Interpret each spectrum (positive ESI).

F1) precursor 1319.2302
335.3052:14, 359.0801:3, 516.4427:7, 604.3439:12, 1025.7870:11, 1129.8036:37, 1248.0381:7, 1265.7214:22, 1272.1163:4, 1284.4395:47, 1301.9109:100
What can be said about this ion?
Ion formula C90H160NO4+; adduct and structure open. Another ion of the same compound would help confirm this. Some main peaks are unassigned, so the spectrum may be mixed. RT 1736 s.

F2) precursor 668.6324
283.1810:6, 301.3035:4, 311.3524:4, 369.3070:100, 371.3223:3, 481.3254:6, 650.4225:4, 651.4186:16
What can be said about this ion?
Ion formula C45H82NO2+; adduct and structure open. This scan alone may not settle the call. Some main peaks are unassigned, so the spectrum may be mixed. RT 1744 s.

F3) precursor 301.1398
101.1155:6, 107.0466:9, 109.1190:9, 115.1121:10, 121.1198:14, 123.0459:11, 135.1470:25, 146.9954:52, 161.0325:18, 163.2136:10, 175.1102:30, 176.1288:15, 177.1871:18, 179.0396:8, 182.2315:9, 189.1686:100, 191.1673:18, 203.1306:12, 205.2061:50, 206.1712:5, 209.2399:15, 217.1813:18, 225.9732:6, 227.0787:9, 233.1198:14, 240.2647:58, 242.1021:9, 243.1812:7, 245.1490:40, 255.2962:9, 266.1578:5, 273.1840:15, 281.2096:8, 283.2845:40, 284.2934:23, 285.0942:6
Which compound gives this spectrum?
Tentative composition C16H22NaO4+. RT 1745 s.

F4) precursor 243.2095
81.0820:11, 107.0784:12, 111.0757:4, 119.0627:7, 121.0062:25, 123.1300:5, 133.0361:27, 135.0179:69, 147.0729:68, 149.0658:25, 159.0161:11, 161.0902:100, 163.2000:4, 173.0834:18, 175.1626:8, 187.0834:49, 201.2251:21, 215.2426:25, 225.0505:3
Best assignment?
Ion formula C18H27+; adduct and structure open. This scan alone may not settle the call. Some main peaks are unassigned, so the spectrum may be mixed. RT 1741 s.

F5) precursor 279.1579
149.0231:100 [C8H5O3+ loss of C8H18O], 279.1554:5 [C16H23O4+ precursor]
Annotation?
C16H23O4+; most likely C16H22O4 as [M+H]+. No structure assigned. Confidence 0.77. RT 1760 s.
Chance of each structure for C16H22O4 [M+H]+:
  27% Dibutyl phthalate, CCCCOC(=O)c1ccccc1C(=O)OCCCC
  6% Diisobutyl phthalate, CC(C)COC(=O)c1ccccc1C(=O)OCC(C)C
  6% Octyl hydrogen phthalate, CCCCCCCCOC(=O)c1ccccc1C(=O)O
  61% something else

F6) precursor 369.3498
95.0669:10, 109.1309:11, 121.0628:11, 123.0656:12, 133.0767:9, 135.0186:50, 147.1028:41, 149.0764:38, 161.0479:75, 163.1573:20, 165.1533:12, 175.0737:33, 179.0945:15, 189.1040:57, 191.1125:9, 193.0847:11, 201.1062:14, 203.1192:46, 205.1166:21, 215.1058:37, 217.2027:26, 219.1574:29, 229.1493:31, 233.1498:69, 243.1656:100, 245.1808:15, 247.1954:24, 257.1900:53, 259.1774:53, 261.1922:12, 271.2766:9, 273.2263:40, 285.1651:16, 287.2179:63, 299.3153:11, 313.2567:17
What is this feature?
Ion formula C27H45+; adduct and structure open. This scan alone may not settle the call. Some main peaks are unassigned, so the spectrum may be mixed. RT 1750 s.

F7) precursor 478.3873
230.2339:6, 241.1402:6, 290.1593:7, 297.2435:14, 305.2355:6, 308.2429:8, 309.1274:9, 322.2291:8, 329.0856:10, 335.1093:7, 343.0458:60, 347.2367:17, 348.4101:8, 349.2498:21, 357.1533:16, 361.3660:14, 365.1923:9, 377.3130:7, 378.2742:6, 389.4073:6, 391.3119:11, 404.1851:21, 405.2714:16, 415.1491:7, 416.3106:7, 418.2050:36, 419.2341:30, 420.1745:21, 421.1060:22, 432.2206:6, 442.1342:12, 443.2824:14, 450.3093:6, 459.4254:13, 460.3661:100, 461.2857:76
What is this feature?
Tentative composition C29H52NO4+. Some main peaks are unassigned, so the spectrum may be mixed. RT 1767 s.

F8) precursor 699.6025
135.1169:3, 147.1169:4 [C11H15+], 161.1324:4 [C12H17+], 175.1480:3, 303.2291:88 [C18H32NaO2+], 397.3829:12 [C29H49+], 699.6037:100 [C47H80NaO2+ precursor]
Which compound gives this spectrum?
Likely SE 29:1/18:2, CCCCCC=CCC=CCCCCCCCC(=O)OC1CCC2(C)C(=CCC3C2CCC2(C)C(C(C)CCC(CC)C(C)C)CCC32)C1 or a close isomer (C47H80O2, [M+Na]+). Likely class: Steroids and steroid derivatives. Confidence 0.79. RT 1730 s.
Chance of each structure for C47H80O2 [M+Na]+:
  79% SE 29:1/18:2, CCCCCC=CCC=CCCCCCCCC(=O)OC1CCC2(C)C(=CCC3C2CCC2(C)C(C(C)CCC(CC)C(C)C)CCC32)C1
  21% something else

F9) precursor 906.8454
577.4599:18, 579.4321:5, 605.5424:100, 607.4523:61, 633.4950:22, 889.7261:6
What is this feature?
Ion formula C57H112NO6+; adduct and structure open. Some main peaks are unassigned, so the spectrum may be mixed. RT 1747 s.

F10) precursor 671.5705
135.1164:3, 147.1170:4 [C11H15+], 149.1324:3, 161.1323:5 [C12H17+], 303.2291:87 [C18H32NaO2+], 369.3514:13 [C27H45+], 671.5726:100 [C45H76NaO2+ precursor]
Annotation?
Tentatively the lipid CE 18:2 (C45H76O2, [M+Na]+). Confidence 0.58. RT 1767 s.

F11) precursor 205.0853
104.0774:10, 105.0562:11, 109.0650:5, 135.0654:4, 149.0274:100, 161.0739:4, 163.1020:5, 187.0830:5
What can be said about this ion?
Ion formula C12H13O3+; adduct and structure open. This scan alone may not settle the call. Some main peaks are unassigned, so the spectrum may be mixed. RT 1727 s.

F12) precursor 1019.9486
93.0694:3 [C7H9+], 95.0851:9 [C7H11+], 107.0850:4 [C8H11+], 109.1009:12 [C8H13+], 119.0852:3 [C9H11+], 121.1012:7 [C9H13+], 123.1164:6 [C9H15+], 135.1167:10 [C10H15+], 147.1166:15 [C11H15+], 149.1322:10 [C11H17+], 161.1324:14 [C12H17+], 163.1478:3 [C12H19+], 175.1478:9 [C13H19+], 189.1641:5 [C14H21+], 193.1949:4 [C14H25+], 203.1791:4 [C15H23+], 215.1794:3 [C16H23+], 217.1951:3 [C16H25+], 247.2415:4 [C18H31+], 259.2415:5 [C19H31+], 273.2567:3 [C20H33+], 287.2733:5 [C21H35+], 363.3257:4 [C24H43O2+], 367.3362:5 [C27H43+], 369.3511:36 [C27H45+], 407.3666:4 [C30H47+], 649.5906:4 [C45H77O2+], 651.6100:4, 663.6077:3 [C46H79O2+], 689.6216:9 [C48H81O2+], 697.6635:6 [C51H85+], 703.6448:4, 731.6661:4, 737.6964:12 [C54H89+], 743.6728:4, 1019.9495:100 [C72H123O2+ precursor]
What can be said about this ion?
Tentative composition C72H123O2+. This scan alone may not settle the call. Confidence 0.69. RT 1737 s.
Chance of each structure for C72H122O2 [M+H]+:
  25% CC(C)CCCC(C)C1CCC2C3CC=C4CC(CCCCCCCCC=CCCCCCCCC(=O)OC5CCC6(C)C(=CCC7C6CCC6(C)C(C(C)CCCC(C)C)CCC76)C5)CCC4(C)C3CCC12C
  75% something else

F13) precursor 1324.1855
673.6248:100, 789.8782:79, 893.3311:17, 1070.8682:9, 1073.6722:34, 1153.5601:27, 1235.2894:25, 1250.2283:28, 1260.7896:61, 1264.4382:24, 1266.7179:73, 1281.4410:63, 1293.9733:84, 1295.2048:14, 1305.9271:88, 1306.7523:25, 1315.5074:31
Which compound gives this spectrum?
Ion formula C90H156NaO4+; adduct and structure open. Another ion of the same compound would help confirm this. RT 1737 s.

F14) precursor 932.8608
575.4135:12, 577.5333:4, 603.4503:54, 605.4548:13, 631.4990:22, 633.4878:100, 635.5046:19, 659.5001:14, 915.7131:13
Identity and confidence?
Tentative composition C59H114NO6+. Some main peaks are unassigned, so the spectrum may be mixed. RT 1751 s.

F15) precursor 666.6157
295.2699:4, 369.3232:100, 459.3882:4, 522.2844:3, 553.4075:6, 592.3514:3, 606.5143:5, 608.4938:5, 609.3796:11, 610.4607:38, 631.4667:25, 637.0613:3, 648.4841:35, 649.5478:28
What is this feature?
Tentative composition C45H80NO2+. This scan alone may not settle the call. Some main peaks are unassigned, so the spectrum may be mixed. RT 1750 s.

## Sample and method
Source: Homo sapiens
Acquired on: LTQ Velos ETD
Study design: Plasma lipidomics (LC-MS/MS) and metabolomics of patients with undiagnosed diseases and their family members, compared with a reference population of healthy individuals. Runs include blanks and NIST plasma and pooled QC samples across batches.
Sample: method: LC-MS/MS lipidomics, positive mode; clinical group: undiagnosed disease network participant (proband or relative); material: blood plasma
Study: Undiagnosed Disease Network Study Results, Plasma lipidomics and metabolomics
